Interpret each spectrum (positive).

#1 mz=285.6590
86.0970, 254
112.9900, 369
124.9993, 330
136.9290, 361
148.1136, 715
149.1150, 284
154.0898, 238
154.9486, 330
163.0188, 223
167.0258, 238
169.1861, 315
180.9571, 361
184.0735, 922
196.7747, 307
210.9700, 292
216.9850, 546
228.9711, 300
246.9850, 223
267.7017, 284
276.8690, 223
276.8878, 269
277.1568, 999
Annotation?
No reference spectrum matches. No confident formula. Observed at 8.3 min.

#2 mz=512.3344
104.1088, 257 = C5H14NO+
119.0825, 25
125.0006, 109 = C2H6O4P+
143.1051, 22
149.0165, 22
184.0738, 349 = C5H15NO4P+
186.0815, 22
241.9928, 23
283.2479, 25
292.1483, 22
311.2530, 36
354.1127, 28
384.0453, 28
416.6866, 25
442.4676, 22
447.1855, 38
447.3354, 25
468.4601, 23
494.3160, 26
495.3325, 31
506.8116, 26
512.3358, 999 = C24H51NO8P+ precursor
Identity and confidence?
Ion C24H51NO8P+, likely [M+H]+ of C24H50NO8P; structure open. Confidence 0.75. Observed at 7.6 min.

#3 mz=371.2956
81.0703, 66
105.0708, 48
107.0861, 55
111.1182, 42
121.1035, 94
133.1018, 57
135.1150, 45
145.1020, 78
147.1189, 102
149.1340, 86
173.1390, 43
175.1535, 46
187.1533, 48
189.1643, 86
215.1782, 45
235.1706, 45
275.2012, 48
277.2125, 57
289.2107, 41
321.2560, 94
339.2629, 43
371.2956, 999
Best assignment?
Ion formula C25H39O2+; adduct and structure open. Observed at 8.7 min.

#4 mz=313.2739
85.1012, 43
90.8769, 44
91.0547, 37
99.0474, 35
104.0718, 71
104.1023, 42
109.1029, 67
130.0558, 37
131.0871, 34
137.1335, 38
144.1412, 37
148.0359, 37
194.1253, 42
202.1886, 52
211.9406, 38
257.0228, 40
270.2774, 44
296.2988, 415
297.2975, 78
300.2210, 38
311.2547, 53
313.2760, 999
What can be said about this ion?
Best ion formula, uncertain: C19H37O3+. This scan alone may not settle the call. Observed at 8.0 min.

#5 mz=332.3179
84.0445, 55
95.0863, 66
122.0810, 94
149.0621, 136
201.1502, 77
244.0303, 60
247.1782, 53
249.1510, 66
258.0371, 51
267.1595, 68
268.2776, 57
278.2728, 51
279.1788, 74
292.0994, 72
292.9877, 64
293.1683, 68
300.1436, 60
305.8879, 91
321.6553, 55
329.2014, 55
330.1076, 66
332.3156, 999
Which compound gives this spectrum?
Best ion formula, uncertain: C19H42NO3+. This scan alone may not settle the call. Observed at 7.8 min.

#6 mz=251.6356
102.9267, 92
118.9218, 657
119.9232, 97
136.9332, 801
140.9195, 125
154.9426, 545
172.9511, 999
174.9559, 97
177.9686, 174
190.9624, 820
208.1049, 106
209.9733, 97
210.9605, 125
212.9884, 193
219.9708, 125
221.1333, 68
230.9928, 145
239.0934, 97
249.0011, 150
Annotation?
Reads as inorganic or metal-containing ion. Confidence 0.80. Observed at 8.6 min.

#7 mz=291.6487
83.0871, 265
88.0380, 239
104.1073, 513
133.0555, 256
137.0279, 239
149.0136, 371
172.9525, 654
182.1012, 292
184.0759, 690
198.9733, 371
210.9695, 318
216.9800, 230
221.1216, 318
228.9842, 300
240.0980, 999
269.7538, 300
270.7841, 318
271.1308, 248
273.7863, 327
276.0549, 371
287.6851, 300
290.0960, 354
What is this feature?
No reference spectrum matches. No confident formula. Observed at 7.9 min.

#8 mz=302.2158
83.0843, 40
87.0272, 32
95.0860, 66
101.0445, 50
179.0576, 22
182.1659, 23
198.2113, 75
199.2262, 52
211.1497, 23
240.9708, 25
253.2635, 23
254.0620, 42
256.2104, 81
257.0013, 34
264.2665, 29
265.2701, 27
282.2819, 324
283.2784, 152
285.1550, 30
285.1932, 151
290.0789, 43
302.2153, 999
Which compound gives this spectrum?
Best ion formula, uncertain: C16H32NO2S+. This scan alone may not settle the call. Observed at 7.7 min.

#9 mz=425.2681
85.1020, 50 = C6H13+
95.0872, 46 = C7H11+
113.0016, 232 = CH6O4P+
169.0264, 579 = C4H10O5P+
189.1629, 41
313.2754, 999 = C19H37O3+
314.2767, 149
405.3568, 55
407.2580, 386 = C20H40O6P+ (loss of H2O)
423.3575, 77
What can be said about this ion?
Tentatively CCCCCCCCCCCCCCCC(=O)OCC(O)COP(=O)(O)OC or a related isomer (C20H41O7P, [M+H]+). Confidence 0.52. Observed at 9.2 min.
Candidates for C20H41O7P [M+H]+, with the chance of each: CCCCCCCCCCCCCCCC(=O)OCC(O)COP(=O)(O)OC 38%; CCCCCCCCCCCCCCCC(=O)OC(CO)COP(=O)(O)OC (in silico) 4%; not listed 58%

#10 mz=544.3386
86.0944, 88
88.0372, 49
104.1078, 149 = C5H14NO+
125.0022, 52
146.9821, 270
173.0206, 46 = C3H10O6P+
184.0738, 887 = C5H15NO4P+
186.0193, 50
339.2911, 293 = C21H39O3+
459.2492, 40 = C23H40O7P+ (loss of C5H11N)
475.2018, 79
485.2690, 262 = C25H42O7P+ (loss of C3H9N)
486.2624, 109 = C24H41NO7P+ (loss of C4H10)
486.5221, 55
498.5013, 56
500.3046, 64
507.5096, 59
524.2969, 74
541.3675, 302
542.3231, 48
542.3803, 74
544.3398, 999 = C28H51NO7P+ precursor
Identity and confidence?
Tentatively the lipid LPC 20:4 (C28H50NO7P, [M+H]+). Confidence 0.64. Observed at 8.3 min.

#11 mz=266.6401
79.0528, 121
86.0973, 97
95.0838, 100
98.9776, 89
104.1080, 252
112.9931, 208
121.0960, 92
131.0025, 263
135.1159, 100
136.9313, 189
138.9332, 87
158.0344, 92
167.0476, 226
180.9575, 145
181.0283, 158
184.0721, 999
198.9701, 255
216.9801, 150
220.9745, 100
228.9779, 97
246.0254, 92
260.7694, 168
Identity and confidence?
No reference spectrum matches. No confident formula. Observed at 7.7 min.

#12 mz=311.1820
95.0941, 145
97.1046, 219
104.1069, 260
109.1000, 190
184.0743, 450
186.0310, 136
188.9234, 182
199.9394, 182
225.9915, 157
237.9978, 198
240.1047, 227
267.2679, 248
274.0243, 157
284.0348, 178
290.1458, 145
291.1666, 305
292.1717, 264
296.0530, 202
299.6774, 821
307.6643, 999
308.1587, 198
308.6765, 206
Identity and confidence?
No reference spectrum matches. No confident formula. Observed at 9.1 min.

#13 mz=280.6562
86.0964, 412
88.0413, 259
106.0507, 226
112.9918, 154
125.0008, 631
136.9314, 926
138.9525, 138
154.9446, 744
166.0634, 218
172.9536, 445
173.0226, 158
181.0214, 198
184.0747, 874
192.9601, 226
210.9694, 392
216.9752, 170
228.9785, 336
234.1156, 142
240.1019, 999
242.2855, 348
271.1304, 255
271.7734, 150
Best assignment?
Reads as inorganic or metal-containing ion. This scan alone may not settle the call. Confidence 0.78. Observed at 8.3 min.

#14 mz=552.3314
88.0400, 171 = C3H6NO2+
104.1073, 146 = C5H14NO+
106.0513, 340 = C3H8NO3+
125.0037, 66
142.0245, 89
149.1347, 71
168.9587, 127
173.0255, 76
184.0755, 776
260.0493, 66
367.3227, 999 = C23H43O3+
368.3263, 346
380.3091, 117
447.3031, 109
481.2272, 71
526.9964, 69
534.3215, 238 = C26H49NO8P+ (loss of H2O)
535.3169, 92
549.3004, 91
550.2485, 111
550.3853, 598
552.3315, 590 = C26H51NO9P+ precursor
Which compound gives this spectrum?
Tentatively the lipid LPS 20:1 (C26H50NO9P, [M+H]+). Confidence 0.61. Observed at 9.1 min.

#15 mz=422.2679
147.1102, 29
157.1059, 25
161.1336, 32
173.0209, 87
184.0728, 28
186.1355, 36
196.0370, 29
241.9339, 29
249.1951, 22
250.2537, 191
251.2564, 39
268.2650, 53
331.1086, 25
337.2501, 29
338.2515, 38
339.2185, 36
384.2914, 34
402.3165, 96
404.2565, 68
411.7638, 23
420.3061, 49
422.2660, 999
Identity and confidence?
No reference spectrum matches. No confident formula. Mass differences fit H2O to 404.2565. Observed at 7.7 min.

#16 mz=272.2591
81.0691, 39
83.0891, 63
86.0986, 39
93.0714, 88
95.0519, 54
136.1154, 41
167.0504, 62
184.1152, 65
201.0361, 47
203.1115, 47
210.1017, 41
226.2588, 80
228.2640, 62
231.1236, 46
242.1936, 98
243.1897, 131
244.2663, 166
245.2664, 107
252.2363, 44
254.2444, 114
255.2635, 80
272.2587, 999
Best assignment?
Best ion formula, uncertain: C16H34NO2+. Observed at 8.7 min.

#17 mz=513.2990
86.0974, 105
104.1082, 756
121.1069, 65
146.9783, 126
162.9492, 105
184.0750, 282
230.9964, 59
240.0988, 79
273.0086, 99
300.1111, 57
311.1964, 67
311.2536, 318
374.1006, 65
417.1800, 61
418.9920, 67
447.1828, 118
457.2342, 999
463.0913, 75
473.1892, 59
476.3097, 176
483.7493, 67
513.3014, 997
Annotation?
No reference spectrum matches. No confident formula. Observed at 7.7 min.

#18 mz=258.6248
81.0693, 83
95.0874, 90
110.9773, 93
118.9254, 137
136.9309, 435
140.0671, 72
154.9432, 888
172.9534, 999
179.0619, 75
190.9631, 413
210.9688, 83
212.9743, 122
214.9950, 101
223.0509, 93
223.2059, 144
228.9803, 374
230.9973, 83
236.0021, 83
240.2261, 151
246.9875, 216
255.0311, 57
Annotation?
Reads as inorganic or metal-containing ion. Confidence 0.80. Observed at 7.9 min.

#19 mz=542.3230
86.0978, 64 = C5H12N+
104.1092, 81
125.0011, 66
146.9833, 382 = C2H5NaO4P+
184.0743, 853
185.0764, 49
240.1019, 44
337.2763, 144 = C21H37O3+
338.2790, 93
483.2462, 225
484.2556, 97
539.3105, 75
539.8233, 92
540.3203, 40
542.3224, 999 = C26H50NNaO7P+ precursor
Which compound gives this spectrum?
Best ion formula, uncertain: C26H50NNaO7P+. Confidence 0.87. Observed at 7.8 min.

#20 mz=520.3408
125.0006, 53 = C2H6O4P+
184.0745, 999 = C5H15NO4P+
185.0779, 52
520.3409, 702 = C26H51NO7P+ precursor
What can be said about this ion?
Ion C26H51NO7P+, likely [M+H]+ of C26H50NO7P; structure open. Confidence 0.97. Observed at 7.8 min.

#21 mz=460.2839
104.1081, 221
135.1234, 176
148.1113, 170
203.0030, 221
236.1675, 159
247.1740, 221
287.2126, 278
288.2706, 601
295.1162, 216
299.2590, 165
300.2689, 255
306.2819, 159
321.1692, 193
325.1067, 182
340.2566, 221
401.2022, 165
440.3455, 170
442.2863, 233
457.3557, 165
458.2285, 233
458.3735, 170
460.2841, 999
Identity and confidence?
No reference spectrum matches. No confident formula. Observed at 7.7 min.

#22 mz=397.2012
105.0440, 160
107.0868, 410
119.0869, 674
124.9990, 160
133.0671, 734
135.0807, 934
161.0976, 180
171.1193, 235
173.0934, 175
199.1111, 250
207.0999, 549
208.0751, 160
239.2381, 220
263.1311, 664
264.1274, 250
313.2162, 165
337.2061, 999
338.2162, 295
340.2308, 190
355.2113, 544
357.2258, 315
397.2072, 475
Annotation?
Best ion formula, uncertain: C24H29O5+. Some main peaks are unassigned, so the spectrum may be mixed. Observed at 8.8 min.

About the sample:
Organism: Mus musculus
MS platform: Bruker impact HD (Q-TOF)
Time: embryonic day 17.5
Material: colon
Title: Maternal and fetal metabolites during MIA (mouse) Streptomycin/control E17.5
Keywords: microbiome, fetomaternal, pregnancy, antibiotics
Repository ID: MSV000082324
